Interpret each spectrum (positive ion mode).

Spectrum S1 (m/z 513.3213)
main peaks (20-100%): 165.0914 [C10H13O2+] / 513.3195 [precursor]
other peaks (0-20%): 57.0351 / 81.0703 [C6H9+] / 91.8908 / 95.0856 / 107.0859 / 109.1013 [C8H13+] / 119.0859 / 121.1014 / 126.0223 / 137.0965 / 161.1334 / 166.0945 / 205.1228 / 209.1156 / 219.1752 / 225.1099 [C10H18NaO4+] / 327.1937 [C19H28NaO3+] / 328.1972 / 344.1903 / 358.8883
Interpretation: C29H46NaO6+; most likely C29H46O6 as [M+Na]+. No structure assigned. Another ion of the same compound would help confirm this. RT = 263 s

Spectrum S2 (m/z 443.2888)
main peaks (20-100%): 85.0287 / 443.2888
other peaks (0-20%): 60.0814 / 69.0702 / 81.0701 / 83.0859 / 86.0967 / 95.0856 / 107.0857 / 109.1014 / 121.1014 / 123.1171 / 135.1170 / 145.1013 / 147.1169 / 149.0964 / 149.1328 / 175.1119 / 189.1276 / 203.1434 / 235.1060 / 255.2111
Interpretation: Small ions: 149.1328 C11H17+, 149.0964 C10H13O+, 147.1169 C11H15+, 145.1013 C11H13+, 135.1170 C10H15+, 123.1171 C9H15+, 109.1014 C8H13+, 107.0857 C8H11+, 95.0856 C7H11+, 86.0967 C5H12N+, 85.0287 C4H5O2+, 83.0859 C6H11+, 81.0701 C6H9+, 69.0702 C5H9+, 60.0814 C3H10N+. No formula scored well. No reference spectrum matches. RT = 264 s

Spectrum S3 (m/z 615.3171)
main peaks (20-100%): 162.0552 [C9H8NO2+] / 202.0841 [C10H13NNaO2+] / 208.0607 [C10H10NO4+] / 313.1527 [C16H22N2NaO3+] / 325.1527 [C17H22N2NaO3+]
other peaks (0-20%): 146.0575 [C7H9NNaO+] / 148.0736 / 163.0586 / 184.0734 / 188.0683 / 190.0502 [C10H8NO3+] / 190.0843 / 203.0875 / 209.0641 / 281.1632 [C16H22N2NaO+] / 314.1562 / 315.1693 [C16H24N2NaO3+] / 326.1555
Interpretation: Likely Urobilinogen, CCC1=C(C)C(Cc2[nH]c(Cc3[nH]c(CC4NC(=O)C(C)=C4CC)c(C)c3CCC(=O)O)c(CCC(=O)O)c2C)NC1=O (C33H44N4O6, [M+Na]+). Likely class: Tetrapyrroles and derivatives. RT = 257 s.
Possible structures for C33H44N4O6 [M+Na]+ (probability): Urobilinogen, CCC1=C(C)C(Cc2[nH]c(Cc3[nH]c(CC4NC(=O)C(C)=C4CC)c(C)c3CCC(=O)O)c(CCC(=O)O)c2C)NC1=O (70%); CCC1=C(C)C(Cc2[nH]c(Cc3[nH]c(CC4NC(=O)C(CC)=C4C)c(C)c3CCC(=O)O)c(CCC(=O)O)c2C)NC1=O (8%); not listed (22%)

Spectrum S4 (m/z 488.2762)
main peaks (20-100%): 70.0656 [C4H8N+] / 86.0966 [C5H12N+] / 116.0708 [C5H10NO2+]
other peaks (0-20%): 69.0703 [C5H9+] / 87.1000 / 117.0741 / 232.1337
Interpretation: Tentative composition C26H38N3O6+. Likely class: Carboxylic acids and derivatives. RT = 263 s

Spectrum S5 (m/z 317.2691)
main peaks (20-100%): 55.0548 [C4H7+] / 57.0704 [C4H9+] / 67.0547 [C5H7+] / 69.0703 [C5H9+] / 81.0702 [C6H9+] / 83.0858 [C6H11+] / 95.0857 [C7H11+] / 97.1014 [C7H13+] / 107.0857 [C8H11+] / 109.1014 [C8H13+] / 111.1170 [C8H15+] / 121.1014 / 123.1170 [C9H15+] / 133.1014 [C10H13+] / 135.1171 [C10H15+] / 147.1171 [C11H15+] / 149.1328 [C11H17+] / 161.1328 [C12H17+] / 175.1484 / 245.2267 [C18H29+ loss of H8O4] / 263.2374 [C18H31O+ loss of 3 H2O] / 281.2480 [C18H33O2+ loss of 2 H2O]
Interpretation: [M+H]+ of C18H36O4; probably 9,10-Dihydroxystearic acid, CCCCCCCCC(O)C(O)CCCCCCCC(=O)O or a near isomer. Likely class: Fatty Acyls. RT = 259 s

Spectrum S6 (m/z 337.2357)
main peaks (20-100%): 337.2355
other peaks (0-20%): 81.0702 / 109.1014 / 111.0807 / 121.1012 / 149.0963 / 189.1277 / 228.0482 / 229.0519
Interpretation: Ion formula C18H34NaO4+; adduct and structure open. Another ion of the same compound would help confirm this. RT = 266 s

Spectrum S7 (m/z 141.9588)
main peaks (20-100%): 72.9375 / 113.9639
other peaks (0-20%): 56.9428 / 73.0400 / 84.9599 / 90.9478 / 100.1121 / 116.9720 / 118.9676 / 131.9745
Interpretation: Reads as inorganic or metal-containing ion. RT = 258 s

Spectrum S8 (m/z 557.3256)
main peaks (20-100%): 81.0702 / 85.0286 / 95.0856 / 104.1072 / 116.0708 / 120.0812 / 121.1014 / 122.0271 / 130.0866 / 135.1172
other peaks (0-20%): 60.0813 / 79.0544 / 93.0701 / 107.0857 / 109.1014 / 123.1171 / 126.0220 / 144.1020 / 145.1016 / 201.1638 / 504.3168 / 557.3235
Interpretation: Small ions: 145.1016 C11H13+, 144.1020 C7H14NO2+, 135.1172 C10H15+, 130.0866 C6H12NO2+, 123.1171 C9H15+, 120.0812 C8H10N+, 116.0708 C5H10NO2+, 109.1014 C8H13+, 107.0857 C8H11+, 104.1072 C5H14NO+, 95.0856 C7H11+, 93.0701 C7H9+, 85.0286 C4H5O2+, 81.0702 C6H9+, 79.0544 C6H7+, 60.0813 C3H10N+. Ranked ion formulas (unconfirmed): C28H49N2O7S+ 0.09. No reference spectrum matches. RT = 259 s

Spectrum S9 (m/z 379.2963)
main peaks (20-100%): 70.0656 [C4H8N+] / 72.0812 [C4H10N+] / 119.0858 [C9H11+] / 171.0807 [C12H11O+] / 185.0965 [C13H13O+] / 227.1799 / 255.1749 / 256.1783 / 326.2485 [C22H32NO+ loss of 2 H2O + NH3] / 361.2857 [C22H37N2O2+ loss of H2O]
other peaks (0-20%): 79.0546 [C6H7+] / 81.0702 [C6H9+] / 91.0544 [C7H7+] / 93.0701 [C7H9+] / 121.1015 / 133.1015 [C10H13+] / 157.1016 [C12H13+] / 199.1121 [C14H15O+] / 203.1798 [C15H23+] / 272.2013 / 343.2748 [C22H35N2O+ loss of 2 H2O] / 344.2593 [C22H34NO2+ loss of H2O + NH3]
Interpretation: C22H39N2O3+; most likely C22H38N2O3 as [M+H]+. No structure assigned. RT = 256 s

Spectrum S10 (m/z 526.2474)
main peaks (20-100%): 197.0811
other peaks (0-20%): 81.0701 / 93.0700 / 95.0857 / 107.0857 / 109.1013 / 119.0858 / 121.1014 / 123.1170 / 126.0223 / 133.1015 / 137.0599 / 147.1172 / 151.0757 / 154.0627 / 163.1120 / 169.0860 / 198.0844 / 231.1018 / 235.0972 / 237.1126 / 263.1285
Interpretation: Ranked ion formulas (unconfirmed): C26H40NO8S+ 0.60. Assuming C26H40NO8S+: main product ions: 237.1126 C13H17O4+, 197.0811 C10H13O4+, 169.0860 C9H13O3+, 151.0757 C9H11O2+, 126.0223 C2H8NO3S+, 123.1170 C9H15+, 119.0858 C9H11+, 107.0857 C8H11+, 95.0857 C7H11+, 81.0701 C6H9+. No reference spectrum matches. RT = 260 s

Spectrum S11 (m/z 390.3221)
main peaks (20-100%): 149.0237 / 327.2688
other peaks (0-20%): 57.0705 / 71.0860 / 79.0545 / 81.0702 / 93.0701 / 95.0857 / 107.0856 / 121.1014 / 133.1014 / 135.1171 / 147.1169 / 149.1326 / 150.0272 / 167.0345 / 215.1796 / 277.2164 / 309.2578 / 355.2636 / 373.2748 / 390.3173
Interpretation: Tentative composition C21H44NO5+. The call may need more than this one scan. RT = 256 s

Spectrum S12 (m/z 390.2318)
main peaks (20-100%): 79.0545 [C6H7+] / 81.0702 [C6H9+] / 85.0286 [C4H5O2+] / 93.0701 [C7H9+] / 95.0857 [C7H11+] / 107.0857 [C8H11+] / 121.1014 / 135.1171 [C10H15+] / 149.0236 [C8H5O3+] / 149.1328 [C11H17+] / 291.2324 [C19H31O2+ loss of H5NO3S]
other peaks (0-20%): 57.0705 [C4H9+] / 67.0547 [C5H7+] / 69.0703 [C5H9+] / 71.0860 [C5H11+] / 109.1014 [C8H13+] / 119.0858 [C9H11+] / 133.1014 [C10H13+] / 145.1015 [C11H13+] / 147.1172 [C11H15+] / 159.1171 [C12H15+] / 163.1484 [C12H19+]
Interpretation: Tentative composition C19H36NO5S+. Another ion of the same compound would help confirm this. RT = 264 s

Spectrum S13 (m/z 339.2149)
main peaks (20-100%): 339.2149 [precursor]
other peaks (0-20%): 69.0704 [C5H9+] / 71.0496 [C4H7O+] / 72.0812 / 81.0702 [C6H9+] / 83.0859 [C6H11+] / 93.0700 [C7H9+] / 95.0857 [C7H11+] / 107.0857 [C8H11+] / 109.1014 [C8H13+] / 111.0807 [C7H11O+] / 119.0859 [C9H11+] / 121.1015 / 133.1014 [C10H13+] / 135.1172 [C10H15+] / 137.1330 [C10H17+] / 139.1122 [C9H15O+] / 145.1013 [C11H13+] / 149.0964 [C10H13O+] / 303.2318 / 321.2431 / 322.2749
Interpretation: Tentative composition C17H32NaO5+. This scan alone may not settle the call. RT = 261 s

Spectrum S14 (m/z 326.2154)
main peaks (20-100%): 81.0702 [C6H9+] / 95.0857 [C7H11+] / 109.1014 [C8H13+] / 121.1014 / 122.0272 [C3H8NO2S+] / 123.1170 [C9H15+ (*C=C(C)CCC=C(C)C)] / 149.1328 [C11H17+]
other peaks (0-20%): 57.0705 [C4H9+ (*C=C(C)C)] / 67.0547 [C5H7+] / 69.0703 [C5H9+ (*CC=C(C)C)] / 79.0546 [C6H7+] / 82.0735 / 83.0857 [C6H11+ (*CCC=C(C)C)] / 93.0700 [C7H9+] / 97.1013 / 107.0857 [C8H11+] / 111.0808 / 111.1170 [C8H15+] / 135.1171 [C10H15+] / 137.1327 [C10H17+ (*CC=C(C)CCC=C(C)C)] / 150.1359 / 205.1954 [C15H25+ (*CC=C(C)CCC=C(C)CCC=C(C)C)]
Interpretation: Likely S-farnesylcysteine, CC(C)=CCCC(C)=CCCC(C)=CCSCC(N)C(=O)O (C18H31NO2S, [M+H]+). Likely class: Prenol lipids. RT = 261 s.
Possible structures for C18H31NO2S [M+H]+ (probability): S-farnesylcysteine, CC(C)=CCCC(C)=CCCC(C)=CCSCC(N)C(=O)O (70%); CC(C)=CCCC(C)=CCCC(C)=CCNC(CS)C(=O)O (8%); not listed (22%)

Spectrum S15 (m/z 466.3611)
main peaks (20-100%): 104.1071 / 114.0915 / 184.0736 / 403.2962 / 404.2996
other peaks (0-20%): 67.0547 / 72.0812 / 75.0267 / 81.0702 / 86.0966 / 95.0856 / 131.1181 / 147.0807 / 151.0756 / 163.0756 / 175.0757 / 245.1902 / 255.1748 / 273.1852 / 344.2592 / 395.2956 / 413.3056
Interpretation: Small ions: 151.0756 C9H11O2+, 131.1181 C6H15N2O+, 114.0915 C6H12NO+, 104.1071 C5H14NO+, 95.0856 C7H11+, 86.0966 C5H12N+, 81.0702 C6H9+, 72.0812 C4H10N+, 67.0547 C5H7+. No formula scored well. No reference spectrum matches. RT = 262 s

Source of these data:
Source: Mus musculus
MS platform: Q Exactive
Study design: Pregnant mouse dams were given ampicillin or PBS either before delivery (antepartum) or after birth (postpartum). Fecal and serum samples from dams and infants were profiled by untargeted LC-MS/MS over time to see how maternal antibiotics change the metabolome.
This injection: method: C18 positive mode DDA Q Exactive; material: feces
Study: Maternal Infant Mouse Antibiotics
